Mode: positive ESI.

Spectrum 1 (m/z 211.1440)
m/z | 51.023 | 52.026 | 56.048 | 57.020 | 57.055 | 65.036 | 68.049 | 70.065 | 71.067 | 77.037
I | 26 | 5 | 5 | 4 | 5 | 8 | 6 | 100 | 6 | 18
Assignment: Assigned ions: 77.037 C6H5+, 70.065 C4H8N+, 68.049 C4H6N+, 51.023 C4H3+. Tentatively Cyclo(proline-leucine), CC(C)CC1NC(=O)C2CCCN2C1=O or a related isomer (C11H18N2O2, [M+H]+). Likely class: Carboxylic acids and derivatives. (p = 0.51). Elutes at 1.2 min.
Structure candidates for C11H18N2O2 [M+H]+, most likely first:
  0.51 Cyclo(proline-leucine), CC(C)CC1NC(=O)C2CCCN2C1=O
  0.49 not listed

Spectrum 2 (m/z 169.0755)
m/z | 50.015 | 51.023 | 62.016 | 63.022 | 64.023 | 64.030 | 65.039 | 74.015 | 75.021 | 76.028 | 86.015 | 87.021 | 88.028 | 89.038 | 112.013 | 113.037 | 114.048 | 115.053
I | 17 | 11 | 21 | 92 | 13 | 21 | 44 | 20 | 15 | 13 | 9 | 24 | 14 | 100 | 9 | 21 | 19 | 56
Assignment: Tentatively Norharman, c1ccc2c(c1)[nH]c1cnccc12 (C11H8N2, [M+H]+). (p = 0.53). Elutes at 1.6 min.
Structure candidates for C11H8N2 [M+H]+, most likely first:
  0.53 Norharman, c1ccc2c(c1)[nH]c1cnccc12
  0.04 C1=Cc2c[nH]c3cccc(c23)C=N1
  0.43 not listed

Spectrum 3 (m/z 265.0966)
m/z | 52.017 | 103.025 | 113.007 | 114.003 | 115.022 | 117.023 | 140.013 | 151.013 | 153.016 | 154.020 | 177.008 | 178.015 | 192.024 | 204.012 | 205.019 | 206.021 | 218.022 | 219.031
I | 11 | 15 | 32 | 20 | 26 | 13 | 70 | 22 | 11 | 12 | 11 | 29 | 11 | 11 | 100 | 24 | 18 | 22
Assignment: Best ion formula, uncertain: C16H13N2O2+. This scan alone may not settle the call. Much of the strong signal is not assigned to this ion. Elutes at 1.3 min.

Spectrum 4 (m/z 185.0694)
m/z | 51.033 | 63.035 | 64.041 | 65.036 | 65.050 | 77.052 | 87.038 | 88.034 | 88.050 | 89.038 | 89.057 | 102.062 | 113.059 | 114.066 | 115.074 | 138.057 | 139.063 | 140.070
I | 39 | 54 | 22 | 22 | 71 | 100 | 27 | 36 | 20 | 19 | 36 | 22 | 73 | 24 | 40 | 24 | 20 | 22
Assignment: Composition C11H9N2O+; not identified further. This scan alone may not settle the call. Much of the strong signal is not assigned to this ion. Elutes at 1.6 min.

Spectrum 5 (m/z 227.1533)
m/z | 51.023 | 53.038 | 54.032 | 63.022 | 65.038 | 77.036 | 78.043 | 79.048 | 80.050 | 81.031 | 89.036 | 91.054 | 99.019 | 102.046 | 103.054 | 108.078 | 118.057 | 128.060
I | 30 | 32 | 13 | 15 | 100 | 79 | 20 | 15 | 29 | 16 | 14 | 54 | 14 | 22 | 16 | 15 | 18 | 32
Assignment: Best ion formula, uncertain: C15H19N2+. (p = 0.86). Elutes at 1.4 min.

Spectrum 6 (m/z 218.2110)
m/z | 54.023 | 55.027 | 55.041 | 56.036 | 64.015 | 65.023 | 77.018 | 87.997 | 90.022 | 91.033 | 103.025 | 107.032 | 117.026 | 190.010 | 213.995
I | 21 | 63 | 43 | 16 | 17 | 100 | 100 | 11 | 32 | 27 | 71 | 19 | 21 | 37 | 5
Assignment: Best ion formula, uncertain: C12H28NO2+. This scan alone may not settle the call. Much of the strong signal is not assigned to this ion. Elutes at 1.3 min.

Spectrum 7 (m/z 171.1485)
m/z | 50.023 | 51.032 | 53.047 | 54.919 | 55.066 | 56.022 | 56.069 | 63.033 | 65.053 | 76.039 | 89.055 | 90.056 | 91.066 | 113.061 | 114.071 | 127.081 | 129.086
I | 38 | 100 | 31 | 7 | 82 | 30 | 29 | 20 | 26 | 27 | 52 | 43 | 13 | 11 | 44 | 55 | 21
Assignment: Best ion formula, uncertain: C9H19N2O+. This scan alone may not settle the call. Much of the strong signal is not assigned to this ion. Elutes at 1.6 min.

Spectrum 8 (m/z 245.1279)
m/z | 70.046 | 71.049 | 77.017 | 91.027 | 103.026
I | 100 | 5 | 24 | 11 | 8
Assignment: Best ion formula, uncertain: C14H17N2O2+. This scan alone may not settle the call. Much of the strong signal is not assigned to this ion. Elutes at 1.3 min.

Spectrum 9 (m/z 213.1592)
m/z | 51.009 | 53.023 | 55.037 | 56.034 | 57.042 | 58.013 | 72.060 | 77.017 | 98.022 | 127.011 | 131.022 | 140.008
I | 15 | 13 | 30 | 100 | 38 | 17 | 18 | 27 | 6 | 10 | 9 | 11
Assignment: Best ion formula, uncertain: C11H21N2O2+. This scan alone may not settle the call. Much of the strong signal is not assigned to this ion. Elutes at 1.3 min.

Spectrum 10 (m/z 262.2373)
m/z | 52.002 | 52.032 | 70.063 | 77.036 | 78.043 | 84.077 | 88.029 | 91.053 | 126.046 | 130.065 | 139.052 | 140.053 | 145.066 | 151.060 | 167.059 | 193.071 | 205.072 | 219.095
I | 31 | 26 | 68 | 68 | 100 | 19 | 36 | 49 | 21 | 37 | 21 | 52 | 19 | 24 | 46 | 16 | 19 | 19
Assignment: Best ion formula, uncertain: C14H32NO3+. This scan alone may not settle the call. Much of the strong signal is not assigned to this ion. Elutes at 1.4 min.

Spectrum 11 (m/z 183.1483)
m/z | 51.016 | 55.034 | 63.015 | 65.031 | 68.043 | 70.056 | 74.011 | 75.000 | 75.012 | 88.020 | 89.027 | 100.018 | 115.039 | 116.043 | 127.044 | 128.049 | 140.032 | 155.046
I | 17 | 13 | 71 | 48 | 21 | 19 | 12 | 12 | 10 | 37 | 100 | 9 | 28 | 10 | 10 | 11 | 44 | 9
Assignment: Best ion formula, uncertain: C10H19N2O+. This scan alone may not settle the call. Much of the strong signal is not assigned to this ion. Elutes at 1.1 min.

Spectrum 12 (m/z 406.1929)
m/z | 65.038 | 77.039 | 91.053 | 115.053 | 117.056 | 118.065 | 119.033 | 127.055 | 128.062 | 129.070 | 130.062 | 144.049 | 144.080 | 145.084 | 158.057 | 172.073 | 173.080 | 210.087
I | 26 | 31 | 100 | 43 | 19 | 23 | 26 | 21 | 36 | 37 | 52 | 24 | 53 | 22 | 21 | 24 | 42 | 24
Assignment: Small ions: 129.070 C10H9+, 127.055 C10H7+, 77.039 C6H5+. No formula scored well. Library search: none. Elutes at 1.6 min.

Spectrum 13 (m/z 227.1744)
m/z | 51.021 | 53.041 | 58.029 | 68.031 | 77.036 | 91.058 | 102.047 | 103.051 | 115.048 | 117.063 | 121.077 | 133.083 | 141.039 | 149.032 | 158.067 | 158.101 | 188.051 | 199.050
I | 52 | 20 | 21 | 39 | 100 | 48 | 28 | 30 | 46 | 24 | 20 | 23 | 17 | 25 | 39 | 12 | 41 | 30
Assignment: Best ion formula, uncertain: C12H23N2O2+. This scan alone may not settle the call. Much of the strong signal is not assigned to this ion. Elutes at 1.5 min.

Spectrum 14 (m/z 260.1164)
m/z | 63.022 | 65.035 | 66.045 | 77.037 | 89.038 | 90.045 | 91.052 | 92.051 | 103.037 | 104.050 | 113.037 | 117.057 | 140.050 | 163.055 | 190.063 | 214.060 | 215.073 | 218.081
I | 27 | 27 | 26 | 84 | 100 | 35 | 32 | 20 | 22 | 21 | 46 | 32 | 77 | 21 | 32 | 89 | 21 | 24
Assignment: Small ions: 104.050 C7H6N+. No formula scored well. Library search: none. Elutes at 1.5 min.

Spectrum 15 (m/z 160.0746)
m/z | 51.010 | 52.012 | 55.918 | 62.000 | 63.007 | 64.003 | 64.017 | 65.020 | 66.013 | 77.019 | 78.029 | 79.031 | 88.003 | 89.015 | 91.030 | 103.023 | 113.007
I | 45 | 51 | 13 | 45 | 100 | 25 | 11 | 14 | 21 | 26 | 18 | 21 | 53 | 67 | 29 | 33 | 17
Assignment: Composition C10H10NO+; not identified further. This scan alone may not settle the call. Much of the strong signal is not assigned to this ion. Elutes at 1.5 min.

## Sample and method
Organism or sample type: Antarctic bacteria
MS platform: Agilent QTOF
Preparation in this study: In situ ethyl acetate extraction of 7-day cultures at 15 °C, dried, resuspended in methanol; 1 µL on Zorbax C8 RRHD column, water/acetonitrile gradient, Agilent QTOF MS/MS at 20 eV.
Run details: medium: M2; treatment: lipopolysaccharide (LPS)
Data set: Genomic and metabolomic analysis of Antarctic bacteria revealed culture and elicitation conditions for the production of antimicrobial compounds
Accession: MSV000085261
